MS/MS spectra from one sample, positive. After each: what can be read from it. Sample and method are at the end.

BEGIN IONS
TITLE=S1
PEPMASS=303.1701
112.075 14 C6H10NO+
123.043 35 C7H7O2+
124.076 13 C7H10NO+
138.091 14 C8H12NO+
148.076 100 C9H10NO+
149.079 14
164.108 15 C10H14NO+
166.086 28 C9H12NO2+
179.130 22 C11H17NO+•
215.117 16 C13H15N2O+
230.139 16 C14H18N2O+•
243.149 91 C15H19N2O+
244.151 15
303.172 21 C17H23N2O3+ (precursor)
END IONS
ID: Tentatively CCC1=C(C)C(=O)NC1=Cc1[nH]c(C)c(CCC(=O)O)c1C or a related isomer (C17H22N2O3, [M+H]+). Likely class: Tetrapyrroles and derivatives. A better scan would help confirm this. Estimated probability 0.51. It comes off at 6.4 min.
Structure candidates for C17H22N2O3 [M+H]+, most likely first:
CCC1=C(C)C(=O)NC1=Cc1[nH]c(C)c(CCC(=O)O)c1C: 18%
CCC1=C(CC)C(=Cc2[nH]cc(CCC(=O)O)c2C)NC1=O: 4%
CCC1=C(C)C(=O)NC1=Cc1cc(C)c(CCCC(=O)O)[nH]1: 3%
other: 75%

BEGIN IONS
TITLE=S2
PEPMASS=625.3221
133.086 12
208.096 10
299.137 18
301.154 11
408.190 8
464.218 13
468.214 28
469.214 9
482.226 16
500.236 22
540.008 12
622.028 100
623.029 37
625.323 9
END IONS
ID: Ion formula probably C33H45N4O8+. This ion alone may not settle the call. Much of the strong signal is not assigned to this ion. It comes off at 6.4 min.

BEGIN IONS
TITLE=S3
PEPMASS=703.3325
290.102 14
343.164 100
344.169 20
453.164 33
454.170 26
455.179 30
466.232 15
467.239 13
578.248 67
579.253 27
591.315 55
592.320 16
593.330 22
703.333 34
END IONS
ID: Ranked ion formulas (unconfirmed): C38H47N4O9+ (score 0.12, explains 97%). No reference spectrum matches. It comes off at 6.5 min.

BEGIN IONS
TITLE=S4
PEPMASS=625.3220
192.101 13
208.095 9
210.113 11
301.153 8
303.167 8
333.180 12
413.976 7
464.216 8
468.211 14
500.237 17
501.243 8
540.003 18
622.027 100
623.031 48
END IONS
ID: Ion formula probably C33H45N4O8+. This ion alone may not settle the call. Much of the strong signal is not assigned to this ion. It comes off at 6.5 min.

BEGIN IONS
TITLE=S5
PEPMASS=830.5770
335.236 15 C24H31O+
353.247 100 C24H33O2+
354.250 23
371.257 51 C24H35O3+
372.260 11
389.268 84 C24H37O4+
390.272 20
407.279 90 C24H39O5+
408.281 24
424.304 14 C24H42NO5+
427.248 20 C26H35O5+
429.260 82
629.385 19
629.888 15
END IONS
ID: Ion formula probably C48H80NO10+. This ion alone may not settle the call. Estimated probability 0.88. It comes off at 6.6 min.

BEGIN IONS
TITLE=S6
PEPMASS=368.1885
120.080 22 C8H10N+
132.011 77 C4H6NO2S+
133.100 32 C10H13+
134.098 24
157.101 38 C12H13+
159.116 22 C12H15+
166.087 21
179.095 34 C10H13NO2+•
180.101 100 C10H14NO2+
211.147 29 C16H19+
307.118 42
322.183 22 C18H28NO2S+
335.236 40
353.247 49
END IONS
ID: Ion formula probably C19H30NO4S+. Estimated probability 0.76. It comes off at 6.7 min.

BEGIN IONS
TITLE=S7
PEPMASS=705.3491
290.102 42 C15H16NO5+
292.117 40 C15H18NO5+
415.184 21
453.165 14 C24H25N2O7+
454.172 21
455.181 66
456.187 35
578.250 42
579.253 15
580.264 100
581.267 50
582.272 14
703.329 20
705.348 50 C38H49N4O9+ (precursor)
END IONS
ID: Ion formula probably C38H49N4O9+. This ion alone may not settle the call. Estimated probability 0.65. It comes off at 6.7 min.

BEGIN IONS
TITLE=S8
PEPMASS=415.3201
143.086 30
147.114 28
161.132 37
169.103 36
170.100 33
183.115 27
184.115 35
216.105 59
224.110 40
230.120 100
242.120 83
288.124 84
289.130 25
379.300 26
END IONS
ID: The ion is C27H43O3+. Much of the strong signal is not assigned to this ion. It comes off at 6.8 min.

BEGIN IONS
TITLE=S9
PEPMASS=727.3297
180.099 11 C8H15NNaO2+
294.139 9
313.152 14
317.105 7
321.158 10
325.151 13
365.147 81
366.150 17
437.165 9
490.229 24
491.231 12
613.299 100
614.300 45
615.307 10
END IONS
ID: Ion C38H48N4NaO9+, likely [M+Na]+ of C38H48N4O9; structure open. Estimated probability 0.75. It comes off at 6.8 min.

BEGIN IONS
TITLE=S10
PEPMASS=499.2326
157.100 48 C12H13+
159.079 50 C11H11O+
185.095 100 C13H13O+
199.110 67 C14H15O+
227.107 48 C15H15O2+
239.141 45 C17H19O+
249.126 79 C18H17O+
275.143 47 C20H19O+
321.150 47 C21H21O3+
337.178 70 C22H25O3+
361.178 73 C24H25O3+
379.188 76 C24H27O4+
397.199 61 C24H29O5+
421.198 51 C26H29O5+
END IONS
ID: Ion formula probably C28H35O8+. Estimated probability 0.78. It comes off at 6.8 min.
Structure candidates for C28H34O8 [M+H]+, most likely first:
1alpha,2alpha-Epoxynimolicinol, CC(=O)OC1CC2C(C)(C)C(=O)C3OC3C2(C)C2CCC3(C)C(=CC(=O)OC3(O)c3ccoc3)C12C: 15%
6-acetylnimbandiol, COC(=O)CC1C2(C)C3=C(C)C(c4ccoc4)CC3OC2C(OC(C)=O)C2C(C)(O)C=CC(=O)C21C: 6%
other: 79%

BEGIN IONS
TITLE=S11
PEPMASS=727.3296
173.135 12
202.081 13 C7H12N3O4+
305.127 11
315.198 12 C12H28N4NaO4+
325.154 17
365.145 58
437.161 19
442.216 12
489.222 15
490.233 26
542.199 11
613.299 100
614.304 23
615.311 16
END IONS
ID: Ion C38H48N4NaO9+, likely [M+Na]+ of C38H48N4O9; structure open. A better scan would help confirm this. Estimated probability 0.72. It comes off at 6.9 min.

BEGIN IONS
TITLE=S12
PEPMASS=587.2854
133.062 5 C4H9N2O3+
166.085 6
180.101 8 C10H14NO2+
273.123 6 C15H17N2O3+
297.154 6 C13H21N4O4+
299.139 100 C17H19N2O3+
300.142 21
301.149 8 C12H21N4O5+
343.165 59 C19H23N2O4+
421.234 5
464.223 7 C31H30NO3+
466.230 8 C26H32N3O5+
467.241 6
587.286 66 C33H39N4O6+ (precursor)
END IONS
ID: Ion C33H39N4O6+, likely [M+H]+ of C33H38N4O6; structure open. Likely class: Tetrapyrroles and derivatives. Estimated probability 0.77. It comes off at 6.9 min.
Structure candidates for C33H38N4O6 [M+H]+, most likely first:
CC=C1C(=Cc2[nH]c(C=c3[nH]c(=CC4=NC(=O)C(CC)=C4C)c(C)c3CCC(=O)O)c(CCC(=O)O)c2C)N=C(O)C1C: 18%
C=CC1=C(C)C(Cc2[nH]c(C=c3[nH]c(=CC4=NC(=O)C(C)C4=CC)c(C)c3CCC(=O)O)c(CCC(=O)O)c2C)NC1=O: 5%
C=Cc1c(CC2=NC(=O)C(CCC(=O)O)=C2C)[nH]c(Cc2[nH]c(CC3=NC(=O)C(CCC(=O)O)=C3C)c(C)c2CC)c1C: 4%
other: 73%

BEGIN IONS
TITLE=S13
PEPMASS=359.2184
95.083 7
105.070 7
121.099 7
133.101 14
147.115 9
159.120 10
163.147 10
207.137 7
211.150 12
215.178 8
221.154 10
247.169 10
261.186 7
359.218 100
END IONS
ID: Ion C20H32NaO4+, likely [M+Na]+ of C20H32O4; structure open. It comes off at 6.9 min.

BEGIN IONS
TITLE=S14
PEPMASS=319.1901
119.085 19 C9H11+
121.100 24 C9H13+
125.099 18
133.100 43 C10H13+
137.095 19 C9H13O+
145.098 18
149.096 29 C10H13O+
165.091 100 C10H13O2+
175.111 20 C12H15O+
177.090 36 C11H13O2+
188.081 19
189.091 40 C12H13O2+
203.109 40
301.152 28
END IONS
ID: Ion C19H27O4+, likely [M+H]+ of C19H26O4; structure open. Estimated probability 0.76. It comes off at 7.0 min.
Structure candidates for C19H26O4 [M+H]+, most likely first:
CC(=O)OCCCCC(C)=CCC1=C(C)C(=O)C(C)=C(C)C1=O: 7%
CC12CCC3(O)C(CCC4=C(O)C(=O)CCC43C)C1CCC2=O: 4%
other: 89%

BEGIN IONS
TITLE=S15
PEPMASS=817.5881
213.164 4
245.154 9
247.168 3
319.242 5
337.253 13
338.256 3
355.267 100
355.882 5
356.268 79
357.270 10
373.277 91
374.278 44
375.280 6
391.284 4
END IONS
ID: The ion is C48H81O10+. It comes off at 7.1 min.

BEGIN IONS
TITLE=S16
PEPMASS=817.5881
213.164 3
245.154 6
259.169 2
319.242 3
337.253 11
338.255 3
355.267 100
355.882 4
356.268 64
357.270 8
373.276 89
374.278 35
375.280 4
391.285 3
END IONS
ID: The ion is C48H81O10+. It comes off at 7.1 min.

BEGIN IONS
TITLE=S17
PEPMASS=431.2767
121.064 5 C8H9O+
147.081 18 C10H11O+
171.081 8 C12H11O+
173.096 18 C12H13O+
225.127 7 C16H17O+
226.135 6 C16H18O+•
227.140 6 C14H20NaO+
239.142 5 C15H20NaO+
277.158 6
305.152 5
355.262 9
356.267 6 C22H37NaO2+•
413.229 6
431.277 100 C24H40NaO5+ (precursor)
END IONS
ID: Ion formula probably C24H40NaO5+. A better scan would help confirm this. Estimated probability 0.90. It comes off at 7.2 min.

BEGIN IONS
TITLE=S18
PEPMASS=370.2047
119.086 11 C9H11+
145.101 22 C11H13+
157.101 9 C12H13+
159.116 19 C12H15+
171.116 9 C13H15+
185.132 16 C14H17+
199.148 20 C15H19+
213.163 25 C16H21+
227.179 15 C17H23+
239.180 22 C18H23+
245.153 15 C16H21O2+
254.203 23
273.183 9 C18H25O2+
355.264 100
END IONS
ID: Ion formula probably C19H32NO4S+. A better scan would help confirm this. Estimated probability 0.85. It comes off at 7.2 min.

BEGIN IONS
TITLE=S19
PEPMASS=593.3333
124.076 6 C7H10NO+
138.092 1
164.071 2
180.102 100 C10H14NO2+
181.105 10
303.171 54 C17H23N2O3+
304.173 11
305.177 1
343.165 12 C19H23N2O4+
344.172 10
345.176 2
468.249 9
469.253 3
END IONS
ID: Tentatively Urobilinogen, CCC1=C(C)C(Cc2[nH]c(Cc3[nH]c(CC4NC(=O)C(C)=C4CC)c(C)c3CCC(=O)O)c(CCC(=O)O)c2C)NC1=O (C33H44N4O6, [M+H]+). Estimated probability 0.69. It comes off at 7.3 min.
Structure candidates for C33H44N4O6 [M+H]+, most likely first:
Urobilinogen, CCC1=C(C)C(Cc2[nH]c(Cc3[nH]c(CC4NC(=O)C(C)=C4CC)c(C)c3CCC(=O)O)c(CCC(=O)O)c2C)NC1=O: 69%
CCC1=C(C)C(Cc2[nH]c(Cc3[nH]c(CC4NC(=O)C(CC)=C4C)c(C)c3CCC(=O)O)c(CCC(=O)O)c2C)NC1=O: 6%
other: 25%

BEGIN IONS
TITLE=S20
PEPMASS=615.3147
146.057 5 C7H9NNaO+
202.083 50
203.086 6
281.164 7
313.152 100
314.156 22
325.152 40
326.154 11
357.279 4
367.162 4
465.252 4
490.232 9
491.231 3
615.315 32 C33H44N4NaO6+ (precursor)
END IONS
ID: Tentatively Urobilinogen, CCC1=C(C)C(Cc2[nH]c(Cc3[nH]c(CC4NC(=O)C(C)=C4CC)c(C)c3CCC(=O)O)c(CCC(=O)O)c2C)NC1=O (C33H44N4O6, [M+Na]+). Estimated probability 0.55. It comes off at 7.3 min.
Structure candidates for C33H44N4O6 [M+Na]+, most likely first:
Urobilinogen, CCC1=C(C)C(Cc2[nH]c(Cc3[nH]c(CC4NC(=O)C(C)=C4CC)c(C)c3CCC(=O)O)c(CCC(=O)O)c2C)NC1=O: 55%
CCC1=C(C)C(Cc2[nH]c(Cc3[nH]c(CC4NC(=O)C(CC)=C4C)c(C)c3CCC(=O)O)c(CCC(=O)O)c2C)NC1=O: 16%
other: 29%

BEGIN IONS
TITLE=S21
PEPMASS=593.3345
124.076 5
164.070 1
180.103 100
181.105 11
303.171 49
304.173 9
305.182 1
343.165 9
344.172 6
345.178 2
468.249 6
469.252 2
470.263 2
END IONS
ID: The ion is C33H45N4O6+. It comes off at 7.4 min.

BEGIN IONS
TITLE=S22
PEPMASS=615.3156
146.058 6 C7H9NNaO+
180.101 6 C10H14NO2+
190.084 6 C9H13NNaO2+
202.084 53 C10H13NNaO2+
203.086 6
281.163 4
313.152 100
314.155 16
315.167 10
325.152 48
326.155 9
367.160 6
490.230 10
615.315 23 C33H44N4NaO6+ (precursor)
END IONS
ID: Tentatively Urobilinogen, CCC1=C(C)C(Cc2[nH]c(Cc3[nH]c(CC4NC(=O)C(C)=C4CC)c(C)c3CCC(=O)O)c(CCC(=O)O)c2C)NC1=O (C33H44N4O6, [M+Na]+). Estimated probability 0.57. It comes off at 7.4 min.
Structure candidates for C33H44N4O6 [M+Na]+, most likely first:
Urobilinogen, CCC1=C(C)C(Cc2[nH]c(Cc3[nH]c(CC4NC(=O)C(C)=C4CC)c(C)c3CCC(=O)O)c(CCC(=O)O)c2C)NC1=O: 57%
CCC1=C(C)C(Cc2[nH]c(Cc3[nH]c(CC4NC(=O)C(CC)=C4C)c(C)c3CCC(=O)O)c(CCC(=O)O)c2C)NC1=O: 16%
other: 27%

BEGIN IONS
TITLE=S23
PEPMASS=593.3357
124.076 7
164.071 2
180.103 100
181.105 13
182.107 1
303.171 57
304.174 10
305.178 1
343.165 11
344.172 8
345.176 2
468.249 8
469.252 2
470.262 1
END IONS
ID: The ion is C33H45N4O6+. It comes off at 7.4 min.

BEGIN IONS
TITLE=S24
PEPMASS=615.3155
146.057 10 C7H9NNaO+
180.102 7 C10H14NO2+
202.083 68 C10H13NNaO2+
203.088 6
303.171 4
313.152 100
314.154 18
315.165 6
325.152 51
326.153 11
327.164 3
367.161 5
490.230 7
615.314 23 C33H44N4NaO6+ (precursor)
END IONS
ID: [M+Na]+ of C33H44N4O6, probably Urobilinogen, CCC1=C(C)C(Cc2[nH]c(Cc3[nH]c(CC4NC(=O)C(C)=C4CC)c(C)c3CCC(=O)O)c(CCC(=O)O)c2C)NC1=O. Estimated probability 0.72. It comes off at 7.4 min.
Structure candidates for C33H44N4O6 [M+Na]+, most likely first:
Urobilinogen, CCC1=C(C)C(Cc2[nH]c(Cc3[nH]c(CC4NC(=O)C(C)=C4CC)c(C)c3CCC(=O)O)c(CCC(=O)O)c2C)NC1=O: 72%
CCC1=C(C)C(Cc2[nH]c(Cc3[nH]c(CC4NC(=O)C(CC)=C4C)c(C)c3CCC(=O)O)c(CCC(=O)O)c2C)NC1=O: 8%
other: 20%

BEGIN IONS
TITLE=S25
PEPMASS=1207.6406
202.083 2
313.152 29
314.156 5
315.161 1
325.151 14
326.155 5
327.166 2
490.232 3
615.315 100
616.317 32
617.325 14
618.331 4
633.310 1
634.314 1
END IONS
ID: The ion is C66H88N8NaO12+. Much of the strong signal is not assigned to this ion. It comes off at 7.4 min.

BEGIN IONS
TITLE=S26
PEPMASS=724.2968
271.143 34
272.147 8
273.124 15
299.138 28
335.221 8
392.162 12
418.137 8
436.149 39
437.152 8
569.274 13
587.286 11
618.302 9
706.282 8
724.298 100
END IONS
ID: Neutral losses: H2O to 706.282. No confident formula. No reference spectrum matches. It comes off at 7.5 min.

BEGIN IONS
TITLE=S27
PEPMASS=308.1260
123.079 17 C6H12NaO+
131.090 11
144.057 11 C10H8O+•
147.150 14
149.059 13 C9H9O2+
151.076 100 C9H11O2+
152.076 16
176.080 16
179.062 11
194.162 12
201.171 11
225.147 11
248.134 12
308.123 32 C17H19NNaO3+ (precursor)
END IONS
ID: Tentatively Piperine, O=C(C=CC=Cc1ccc2c(c1)OCO2)N1CCCCC1 (C17H19NO3, [M+Na]+). Likely class: Benzodioxoles. This ion alone may not settle the call. Estimated probability 0.53. It comes off at 7.6 min.

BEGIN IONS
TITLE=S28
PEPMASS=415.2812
107.088 23
135.117 23 C10H15+
147.117 23 C11H15+
149.130 22
159.116 30 C12H15+
161.133 22 C12H17+
201.162 19
215.177 23
301.156 18
357.279 78 C24H37O2+
358.279 25
381.313 30
413.267 100
415.282 34 C24H40NaO4+ (precursor)
END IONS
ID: The ion is C24H40NaO4+. Estimated probability 1.00. It comes off at 7.7 min.

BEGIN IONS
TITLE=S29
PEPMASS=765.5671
261.184 4
337.253 24 C24H33O+
338.255 5
339.268 6 C24H35O+
355.263 75 C24H35O2+
356.266 17
357.279 100 C24H37O2+
358.282 23
359.284 4
373.273 57 C24H37O3+
374.277 13
375.285 4
391.284 19 C24H39O4+
392.287 6
END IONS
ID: Ion formula probably C48H77O7+. Estimated probability 0.76. It comes off at 7.7 min.

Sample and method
Organisms in the study include: Homo sapiens, Rattus norvegicus
Acquired on: maXis
Preparation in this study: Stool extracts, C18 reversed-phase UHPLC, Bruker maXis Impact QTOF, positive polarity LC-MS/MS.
Material: stool
Method: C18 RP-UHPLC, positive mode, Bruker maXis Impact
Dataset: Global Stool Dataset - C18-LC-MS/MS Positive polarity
